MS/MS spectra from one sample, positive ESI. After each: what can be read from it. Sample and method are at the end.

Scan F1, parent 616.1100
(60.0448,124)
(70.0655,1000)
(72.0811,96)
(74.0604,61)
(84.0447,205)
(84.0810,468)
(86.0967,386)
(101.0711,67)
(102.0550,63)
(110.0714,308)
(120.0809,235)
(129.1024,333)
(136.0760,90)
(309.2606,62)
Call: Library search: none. Formula: undetermined. By mass alone: 136.0760 C8H10NO+, 129.1024 C6H13N2O+, 120.0809 C8H10N+, 110.0714 C5H8N3+, 102.0550 C4H8NO2+, 101.0711 C4H9N2O+, 86.0967 C5H12N+, 84.0810 C5H10N+, 84.0447 C4H6NO+, 74.0604 C3H8NO+, 72.0811 C4H10N+, 70.0655 C4H8N+, 60.0448 C2H6NO+. Elutes at 3.4 min.

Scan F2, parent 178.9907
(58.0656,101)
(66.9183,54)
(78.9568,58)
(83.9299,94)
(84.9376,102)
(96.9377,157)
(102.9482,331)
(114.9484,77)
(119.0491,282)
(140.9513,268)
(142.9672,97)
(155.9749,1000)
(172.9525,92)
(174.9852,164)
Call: Reads as inorganic or metal-containing ion. Elutes at 3.5 min.

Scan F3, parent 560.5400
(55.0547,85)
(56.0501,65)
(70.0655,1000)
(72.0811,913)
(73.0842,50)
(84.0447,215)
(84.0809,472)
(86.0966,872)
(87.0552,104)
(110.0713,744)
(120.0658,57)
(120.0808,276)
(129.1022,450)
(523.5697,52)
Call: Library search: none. Formula candidates: C37H70NO2+ (63% of fragment height). Under C37H70NO2+: assigned ions: 120.0808 C8H10N+, 86.0966 C5H12N+, 84.0809 C5H10N+, 84.0447 C4H6NO+, 72.0811 C4H10N+, 70.0655 C4H8N+, 56.0501 C3H6N+, 55.0547 C4H7+. Elutes at 3.5 min.

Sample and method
Organism: Mus musculus
Acquired on: Q Exactive
Preparation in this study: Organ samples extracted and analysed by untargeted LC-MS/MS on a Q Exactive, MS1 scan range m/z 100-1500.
This injection: material: brain; sex: female
Title: ABX 3D Mouse Plates 22-28
